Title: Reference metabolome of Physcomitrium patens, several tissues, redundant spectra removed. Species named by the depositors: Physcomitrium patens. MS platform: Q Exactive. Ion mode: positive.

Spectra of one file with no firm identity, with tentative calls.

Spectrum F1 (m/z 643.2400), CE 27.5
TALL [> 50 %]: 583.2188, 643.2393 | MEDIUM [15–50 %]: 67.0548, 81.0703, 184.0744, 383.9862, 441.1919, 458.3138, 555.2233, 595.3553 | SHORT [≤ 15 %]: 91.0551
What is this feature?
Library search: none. No confident formula. Losses from the precursor: C2H4O2 to 583.2188. By mass alone: 81.0703 C6H9+, 67.0548 C5H7+.

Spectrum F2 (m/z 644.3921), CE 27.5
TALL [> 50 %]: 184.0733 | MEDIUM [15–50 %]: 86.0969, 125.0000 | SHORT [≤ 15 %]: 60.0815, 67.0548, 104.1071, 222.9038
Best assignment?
Tentative composition C31H60NNaO9P+. Confidence 0.74.
Peak assignments: 86.0969 = C5H12N+; 60.0815 = C3H10N+

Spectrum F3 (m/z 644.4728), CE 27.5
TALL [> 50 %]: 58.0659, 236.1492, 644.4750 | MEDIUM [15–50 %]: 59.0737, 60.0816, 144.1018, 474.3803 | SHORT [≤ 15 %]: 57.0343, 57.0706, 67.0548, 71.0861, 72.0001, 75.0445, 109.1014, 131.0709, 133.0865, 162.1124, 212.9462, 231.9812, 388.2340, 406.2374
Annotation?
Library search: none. No confident formula. By mass alone: 162.1124 C7H16NO3+, 144.1018 C7H14NO2+, 133.0865 C6H13O3+, 131.0709 C6H11O3+, 75.0445 C3H7O2+, 71.0861 C5H11+, 67.0548 C5H7+.

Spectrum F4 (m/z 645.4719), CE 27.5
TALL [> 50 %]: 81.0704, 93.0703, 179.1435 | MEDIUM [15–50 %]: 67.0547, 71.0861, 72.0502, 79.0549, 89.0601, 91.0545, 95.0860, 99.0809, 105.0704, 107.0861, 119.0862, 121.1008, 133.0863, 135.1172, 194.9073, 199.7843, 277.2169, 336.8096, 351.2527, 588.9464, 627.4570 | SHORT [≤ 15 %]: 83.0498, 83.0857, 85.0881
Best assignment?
Ion C39H65O7+, likely [M+H]+ of C39H64O7; structure open. Confidence 0.77.
Peak assignments: 351.2527 = C21H35O4+; 277.2169 = C18H29O2+; 179.1435 = C12H19O+; 135.1172 = C10H15+; 121.1008 = C9H13+; 119.0862 = C9H11+; 107.0861 = C8H11+; 105.0704 = C8H9+; 99.0809 = C6H11O+; 95.0860 = C7H11+; 93.0703 = C7H9+; 91.0545 = C7H7+; 83.0857 = C6H11+; 83.0498 = C5H7O+; 81.0704 = C6H9+; 79.0549 = C6H7+; 71.0861 = C5H11+; 67.0547 = C5H7+

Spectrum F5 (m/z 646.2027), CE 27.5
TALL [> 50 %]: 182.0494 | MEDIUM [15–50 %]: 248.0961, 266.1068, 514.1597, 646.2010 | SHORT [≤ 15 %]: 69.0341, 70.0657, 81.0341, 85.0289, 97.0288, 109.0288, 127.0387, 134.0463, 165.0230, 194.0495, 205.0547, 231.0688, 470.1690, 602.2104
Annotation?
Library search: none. No confident formula. By mass alone: 134.0463 C5H4N5+, 85.0289 C4H5O2+, 81.0341 C5H5O+, 69.0341 C4H5O+.

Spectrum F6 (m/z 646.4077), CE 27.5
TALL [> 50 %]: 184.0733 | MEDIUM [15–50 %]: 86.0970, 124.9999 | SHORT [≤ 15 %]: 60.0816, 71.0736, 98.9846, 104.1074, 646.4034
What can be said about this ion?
Tentative composition C33H61NO9P+.
Peak assignments: 646.4034 = C33H61NO9P+ (precursor); 184.0733 = C5H15NO4P+; 124.9999 = C2H6O4P+; 104.1074 = C5H14NO+; 86.0970 = C5H12N+; 60.0816 = C3H10N+

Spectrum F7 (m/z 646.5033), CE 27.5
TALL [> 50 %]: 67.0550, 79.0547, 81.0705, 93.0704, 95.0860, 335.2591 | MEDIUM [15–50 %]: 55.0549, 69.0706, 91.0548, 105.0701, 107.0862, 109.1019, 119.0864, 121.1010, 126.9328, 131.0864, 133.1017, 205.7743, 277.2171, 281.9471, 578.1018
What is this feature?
Tentative composition C39H68NO6+.
Peak assignments: 335.2591 = C21H35O3+; 277.2171 = C18H29O2+; 133.1017 = C10H13+; 131.0864 = C10H11+; 121.1010 = C9H13+; 119.0864 = C9H11+; 109.1019 = C8H13+; 107.0862 = C8H11+; 105.0701 = C8H9+; 95.0860 = C7H11+; 93.0704 = C7H9+; 91.0548 = C7H7+; 81.0705 = C6H9+; 79.0547 = C6H7+; 69.0706 = C5H9+; 67.0550 = C5H7+; 55.0549 = C4H7+

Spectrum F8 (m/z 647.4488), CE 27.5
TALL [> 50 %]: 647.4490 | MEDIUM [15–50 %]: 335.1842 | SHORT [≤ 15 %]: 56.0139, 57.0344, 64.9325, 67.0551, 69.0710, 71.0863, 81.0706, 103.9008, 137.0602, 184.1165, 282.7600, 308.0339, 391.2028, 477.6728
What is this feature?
Tentative composition C36H64NaO8+. Confidence 0.68.
Peak assignments: 647.4490 = C36H64NaO8+ (precursor); 335.1842 = C17H28NaO5+; 137.0602 = C8H9O2+; 81.0706 = C6H9+; 71.0863 = C5H11+; 69.0710 = C5H9+; 67.0551 = C5H7+; 57.0344 = C3H5O+

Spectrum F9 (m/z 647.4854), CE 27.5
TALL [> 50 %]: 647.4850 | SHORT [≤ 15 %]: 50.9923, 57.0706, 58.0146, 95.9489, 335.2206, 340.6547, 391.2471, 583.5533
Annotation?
Tentative composition C37H68NaO7+. Confidence 0.68.
Peak assignments: 647.4850 = C37H68NaO7+ (precursor); 391.2471 = C21H36NaO5+; 335.2206 = C18H32NaO4+; 57.0706 = C4H9+

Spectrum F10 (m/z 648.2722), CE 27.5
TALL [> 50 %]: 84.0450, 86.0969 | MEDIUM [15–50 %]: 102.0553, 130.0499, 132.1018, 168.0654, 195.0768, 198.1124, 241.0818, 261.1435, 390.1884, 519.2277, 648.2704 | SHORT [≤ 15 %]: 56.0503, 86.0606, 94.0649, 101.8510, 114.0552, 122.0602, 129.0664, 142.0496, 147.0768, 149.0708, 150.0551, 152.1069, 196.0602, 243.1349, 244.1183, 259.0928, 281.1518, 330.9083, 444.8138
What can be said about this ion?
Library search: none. No confident formula. By mass alone: 168.0654 C8H10NO3+, 152.1069 C9H14NO+, 149.0708 C8H9N2O+, 147.0768 C5H11N2O3+, 132.1018 C6H14NO2+, 130.0499 C5H8NO3+, 122.0602 C7H8NO+, 114.0552 C5H8NO2+, 102.0553 C4H8NO2+, 86.0969 C5H12N+, 86.0606 C4H8NO+, 84.0450 C4H6NO+.

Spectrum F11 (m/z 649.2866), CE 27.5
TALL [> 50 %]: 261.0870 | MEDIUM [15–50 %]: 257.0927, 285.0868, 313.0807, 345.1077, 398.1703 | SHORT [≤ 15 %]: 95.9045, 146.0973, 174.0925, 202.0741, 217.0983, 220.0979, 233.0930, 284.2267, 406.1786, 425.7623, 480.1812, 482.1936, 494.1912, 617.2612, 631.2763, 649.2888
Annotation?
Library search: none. No confident formula. Losses from the precursor: H2O to 631.2763, CH4O to 617.2612.

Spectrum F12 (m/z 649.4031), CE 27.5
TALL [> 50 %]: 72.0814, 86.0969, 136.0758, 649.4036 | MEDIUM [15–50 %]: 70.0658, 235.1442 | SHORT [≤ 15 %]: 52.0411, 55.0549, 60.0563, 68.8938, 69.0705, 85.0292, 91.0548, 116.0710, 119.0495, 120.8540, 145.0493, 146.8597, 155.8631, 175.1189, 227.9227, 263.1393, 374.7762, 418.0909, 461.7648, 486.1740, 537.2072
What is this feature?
Tentative composition C31H53N8O7+. Confidence 0.60.
Peak assignments: 649.4036 = C31H53N8O7+ (precursor); 263.1393 = C14H19N2O3+; 235.1442 = C13H19N2O2+; 175.1189 = C6H15N4O2+; 145.0493 = C6H9O4+; 136.0758 = C8H10NO+; 119.0495 = C8H7O+; 116.0710 = C5H10NO2+; 91.0548 = C7H7+; 86.0969 = C5H12N+; 85.0292 = C4H5O2+; 72.0814 = C4H10N+; 70.0658 = C4H8N+; 69.0705 = C5H9+; 55.0549 = C4H7+

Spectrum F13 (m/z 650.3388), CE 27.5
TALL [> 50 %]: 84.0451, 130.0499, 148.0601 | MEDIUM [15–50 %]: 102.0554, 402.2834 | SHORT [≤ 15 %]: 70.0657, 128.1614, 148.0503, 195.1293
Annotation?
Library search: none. No confident formula. By mass alone: 130.0499 C5H8NO3+, 102.0554 C4H8NO2+, 84.0451 C4H6NO+, 70.0657 C4H8N+.

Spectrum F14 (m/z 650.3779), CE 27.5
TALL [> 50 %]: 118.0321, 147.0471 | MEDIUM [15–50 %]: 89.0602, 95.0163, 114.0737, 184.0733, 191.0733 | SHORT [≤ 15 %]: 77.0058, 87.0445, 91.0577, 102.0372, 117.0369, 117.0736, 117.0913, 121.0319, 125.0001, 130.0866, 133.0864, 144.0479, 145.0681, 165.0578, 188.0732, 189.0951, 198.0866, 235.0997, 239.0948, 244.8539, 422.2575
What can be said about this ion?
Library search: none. No confident formula. By mass alone: 133.0864 C6H13O3+, 130.0866 C6H12NO2+, 89.0602 C4H9O2+.

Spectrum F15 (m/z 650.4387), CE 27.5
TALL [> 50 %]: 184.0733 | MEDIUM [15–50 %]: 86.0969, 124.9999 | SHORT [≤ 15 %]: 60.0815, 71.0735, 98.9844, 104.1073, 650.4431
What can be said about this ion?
Likely the lipid PC 25:1;O (C33H65NO9P, [M]+). Confidence 0.70.
Peak assignments: 650.4431 = C33H65NO9P+ (precursor); 184.0733 = C5H15NO4P+; 124.9999 = C2H6O4P+; 86.0969 = C5H12N+; 60.0815 = C3H10N+
